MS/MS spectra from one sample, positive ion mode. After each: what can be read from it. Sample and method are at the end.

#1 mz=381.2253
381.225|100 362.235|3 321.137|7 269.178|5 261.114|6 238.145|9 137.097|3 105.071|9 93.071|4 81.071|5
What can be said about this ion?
Small ions: 93.071 C7H9+, 81.071 C6H9+. No formula scored well. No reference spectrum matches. Eluted at 208 s.

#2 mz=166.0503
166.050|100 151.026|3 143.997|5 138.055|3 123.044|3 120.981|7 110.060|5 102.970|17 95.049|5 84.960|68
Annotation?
Tentative composition C8H8NO3+. Possibly formed in the source. Eluted at 208 s.

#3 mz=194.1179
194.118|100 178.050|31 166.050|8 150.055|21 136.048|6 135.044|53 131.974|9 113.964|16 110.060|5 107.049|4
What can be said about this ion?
Ion C11H16NO2+, likely [M+H]+ of C11H15NO2; structure open. Confidence 0.74. Eluted at 209 s.
Assigned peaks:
  107.049 = C7H7O+ (C4H9NO lost)
  110.060 = C6H8NO+ (C5H8O lost)
  135.044 = C8H7O2+ (C3H9N lost)
  150.055 = C8H8NO2+ (C3H8 lost)
  194.118 = precursor

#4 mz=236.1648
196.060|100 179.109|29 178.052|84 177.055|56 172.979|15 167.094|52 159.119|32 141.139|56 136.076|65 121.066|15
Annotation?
Small ions: 141.139 C8H17N2+, 121.066 C8H9O+. No formula scored well. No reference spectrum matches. Eluted at 209 s.

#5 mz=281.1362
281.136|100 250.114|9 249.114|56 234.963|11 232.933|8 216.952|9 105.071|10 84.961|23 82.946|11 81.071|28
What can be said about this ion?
Composition C13H22NaO5+; not identified further. This scan alone may not settle the call. Eluted at 209 s.

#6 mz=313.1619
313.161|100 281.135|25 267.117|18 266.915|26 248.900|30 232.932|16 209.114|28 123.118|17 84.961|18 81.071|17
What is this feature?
Ion C14H26NaO6+, likely [M+Na]+ of C14H26O6; structure open. Eluted at 211 s.

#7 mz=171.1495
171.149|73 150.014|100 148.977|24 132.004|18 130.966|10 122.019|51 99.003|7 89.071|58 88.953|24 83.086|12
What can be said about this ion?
Tentative composition C9H19N2O+. This spectrum alone may not be enough to confirm it. Some main peaks are unassigned, so the spectrum may be mixed. Eluted at 212 s.

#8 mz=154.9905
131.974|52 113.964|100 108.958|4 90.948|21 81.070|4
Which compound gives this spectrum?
Reads as inorganic or metal-containing ion. Confidence 0.80. Eluted at 213 s.

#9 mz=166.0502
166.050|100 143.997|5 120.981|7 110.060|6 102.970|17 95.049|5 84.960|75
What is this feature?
Likely calcium adduct ion: CaC2H12N3O3+. Confidence 0.59. Eluted at 214 s.

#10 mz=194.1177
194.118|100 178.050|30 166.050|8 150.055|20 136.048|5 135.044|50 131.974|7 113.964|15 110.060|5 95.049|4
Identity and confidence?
Ion C11H16NO2+, likely [M+H]+ of C11H15NO2; structure open. Confidence 0.73. Eluted at 215 s.
Assigned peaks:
  95.049 = C6H7O+ (C5H9NO lost)
  110.060 = C6H8NO+ (C5H8O lost)
  135.044 = C8H7O2+ (C3H9N lost)
  150.055 = C8H8NO2+ (C3H8 lost)
  194.118 = precursor

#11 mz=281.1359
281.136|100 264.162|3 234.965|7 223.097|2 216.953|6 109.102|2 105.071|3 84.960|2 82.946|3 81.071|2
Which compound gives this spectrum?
Tentative composition C13H22NaO5+. This scan alone may not settle the call. Eluted at 216 s.

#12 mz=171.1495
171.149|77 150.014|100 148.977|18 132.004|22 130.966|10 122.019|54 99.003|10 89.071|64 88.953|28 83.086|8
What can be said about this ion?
Tentative composition C9H19N2O+. This spectrum alone may not be enough to confirm it. Some main peaks are unassigned, so the spectrum may be mixed. Eluted at 218 s.

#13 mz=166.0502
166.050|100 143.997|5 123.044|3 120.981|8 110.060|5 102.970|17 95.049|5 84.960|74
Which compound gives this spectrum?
Likely calcium adduct ion: CaC2H12N3O3+. Confidence 0.59. Eluted at 220 s.

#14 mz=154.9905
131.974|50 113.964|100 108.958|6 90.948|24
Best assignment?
Reads as inorganic or metal-containing ion. Confidence 0.80. Eluted at 220 s.

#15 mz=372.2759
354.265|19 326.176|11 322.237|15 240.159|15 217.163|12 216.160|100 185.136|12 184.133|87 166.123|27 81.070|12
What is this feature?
Tentative composition C20H38NO5+. This scan alone may not settle the call. Confidence 0.68. Eluted at 222 s.
Assigned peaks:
  81.070 = C6H9+
  166.123 = C10H16NO+
  184.133 = C10H18NO2+
  216.160 = C11H22NO3+
  240.159 = C13H22NO3+
  322.237 = C19H32NO3+ (CH6O2 lost)
  354.265 = C20H36NO4+ (H2O lost)

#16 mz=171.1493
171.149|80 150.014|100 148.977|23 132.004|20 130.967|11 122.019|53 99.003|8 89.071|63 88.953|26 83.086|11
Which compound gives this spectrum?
Tentative composition C9H19N2O+. This spectrum alone may not be enough to confirm it. Some main peaks are unassigned, so the spectrum may be mixed. Eluted at 224 s.

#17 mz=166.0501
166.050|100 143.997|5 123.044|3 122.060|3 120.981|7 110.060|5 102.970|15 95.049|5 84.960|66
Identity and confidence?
Likely calcium adduct ion: CaC2H12N3O3+. Confidence 0.59. Eluted at 226 s.

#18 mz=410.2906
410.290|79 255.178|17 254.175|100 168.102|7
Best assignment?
Tentative composition C23H40NO5+. This scan alone may not settle the call. Confidence 0.67. Eluted at 227 s.
Assigned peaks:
  168.102 = C9H14NO2+
  254.175 = C14H24NO3+
  410.290 = precursor

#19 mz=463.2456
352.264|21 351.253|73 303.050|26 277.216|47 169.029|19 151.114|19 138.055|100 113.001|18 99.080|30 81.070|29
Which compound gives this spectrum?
Small ions: 81.070 C6H9+. No formula scored well. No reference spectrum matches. Eluted at 230 s.

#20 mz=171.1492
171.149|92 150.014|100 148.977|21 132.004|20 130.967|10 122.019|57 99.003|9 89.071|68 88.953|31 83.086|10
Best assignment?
Tentative composition C9H19N2O+. This spectrum alone may not be enough to confirm it. Some main peaks are unassigned, so the spectrum may be mixed. Eluted at 231 s.

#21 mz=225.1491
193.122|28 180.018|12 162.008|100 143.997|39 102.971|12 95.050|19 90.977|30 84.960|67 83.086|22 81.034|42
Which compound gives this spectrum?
Ion C13H21O3+, likely [M+H]+ of C13H20O3; structure open. Some main peaks are unassigned, so the spectrum may be mixed. Eluted at 234 s.

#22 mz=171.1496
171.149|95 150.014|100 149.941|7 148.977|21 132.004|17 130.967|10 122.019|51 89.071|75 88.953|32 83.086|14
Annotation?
Tentative composition C9H19N2O+. This spectrum alone may not be enough to confirm it. Some main peaks are unassigned, so the spectrum may be mixed. Eluted at 237 s.

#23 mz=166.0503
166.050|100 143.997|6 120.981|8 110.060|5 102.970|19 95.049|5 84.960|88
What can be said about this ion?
Likely calcium adduct ion: CaC2H12N3O3+. Confidence 0.59. Eluted at 238 s.

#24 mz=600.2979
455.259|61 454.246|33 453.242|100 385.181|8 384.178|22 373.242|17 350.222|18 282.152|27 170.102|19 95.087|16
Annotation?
No formula scored well. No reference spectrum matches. Eluted at 238 s.

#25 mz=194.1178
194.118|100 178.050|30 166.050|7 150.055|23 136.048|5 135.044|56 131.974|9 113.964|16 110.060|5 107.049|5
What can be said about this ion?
Ion C11H16NO2+, likely [M+H]+ of C11H15NO2; structure open. Confidence 0.74. Eluted at 240 s.
Assigned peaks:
  107.049 = C7H7O+ (C4H9NO lost)
  110.060 = C6H8NO+ (C5H8O lost)
  135.044 = C8H7O2+ (C3H9N lost)
  150.055 = C8H8NO2+ (C3H8 lost)
  194.118 = precursor

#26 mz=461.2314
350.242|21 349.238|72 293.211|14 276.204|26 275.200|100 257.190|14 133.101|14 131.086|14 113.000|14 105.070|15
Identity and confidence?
Small ions: 133.101 C10H13+, 131.086 C10H11+, 105.070 C8H9+. No formula scored well. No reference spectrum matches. Eluted at 241 s.

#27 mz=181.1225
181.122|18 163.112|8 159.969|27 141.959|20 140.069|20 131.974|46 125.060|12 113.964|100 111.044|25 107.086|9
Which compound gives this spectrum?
Ion C11H17O2+, likely [M+H]+ of C11H16O2; structure open. Some main peaks are unassigned, so the spectrum may be mixed. Eluted at 241 s.

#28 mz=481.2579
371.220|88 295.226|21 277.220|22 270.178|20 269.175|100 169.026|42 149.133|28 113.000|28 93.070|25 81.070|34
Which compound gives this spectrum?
Small ions: 149.133 C11H17+, 93.070 C7H9+, 81.070 C6H9+. No formula scored well. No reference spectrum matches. Eluted at 242 s.

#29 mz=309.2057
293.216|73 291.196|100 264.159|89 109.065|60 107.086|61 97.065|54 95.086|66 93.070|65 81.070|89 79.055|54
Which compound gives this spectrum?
Composition C18H29O4+; not identified further. Eluted at 242 s.

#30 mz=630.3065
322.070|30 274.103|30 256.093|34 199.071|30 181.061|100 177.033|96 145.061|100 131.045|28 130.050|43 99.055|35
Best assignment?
Tentative composition C29H48N3O10S+. Confidence 0.63. Eluted at 243 s.
Assigned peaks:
  99.055 = C4H7N2O+
  130.050 = C5H8NO3+
  131.045 = C4H7N2O3+
  145.061 = C5H9N2O3+
  181.061 = C8H9N2O3+
  199.071 = C8H11N2O4+
  256.093 = C10H14N3O5+
  274.103 = C10H16N3O6+

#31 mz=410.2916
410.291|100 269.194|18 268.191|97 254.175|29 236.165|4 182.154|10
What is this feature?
Tentative composition C23H40NO5+. This scan alone may not settle the call. Confidence 0.71. Eluted at 243 s.
Assigned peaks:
  182.154 = C11H20NO+
  236.165 = C14H22NO2+
  254.175 = C14H24NO3+
  268.191 = C15H26NO3+
  410.291 = precursor

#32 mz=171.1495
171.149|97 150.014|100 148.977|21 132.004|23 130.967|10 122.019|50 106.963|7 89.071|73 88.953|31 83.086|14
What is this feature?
Tentative composition C9H19N2O+. Possibly formed in the source. Some main peaks are unassigned, so the spectrum may be mixed. Eluted at 243 s.

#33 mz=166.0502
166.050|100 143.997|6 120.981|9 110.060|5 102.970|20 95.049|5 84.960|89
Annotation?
Likely calcium adduct ion: CaC2H12N3O3+. Confidence 0.59. Eluted at 244 s.

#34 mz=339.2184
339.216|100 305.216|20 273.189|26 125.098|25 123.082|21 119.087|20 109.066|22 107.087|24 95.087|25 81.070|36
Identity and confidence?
Composition C19H31O5+; not identified further. Eluted at 245 s.

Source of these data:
Sample origin: Zea mays
Instrument: Q-Exactive
Study design: Corn tissue was incubated with Bacillus subtilis and compared with untreated control corn. Plant tissues were dissected and extracted with methanol for untargeted LC-MS/MS profiling, with samples arranged in multi-well plates.
Preparation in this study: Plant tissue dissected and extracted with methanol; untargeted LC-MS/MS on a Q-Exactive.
Material: corn plant tissue
Extract: methanol
Treatment: untreated control
Study: Corn-Bacillus Interaction V
Keywords: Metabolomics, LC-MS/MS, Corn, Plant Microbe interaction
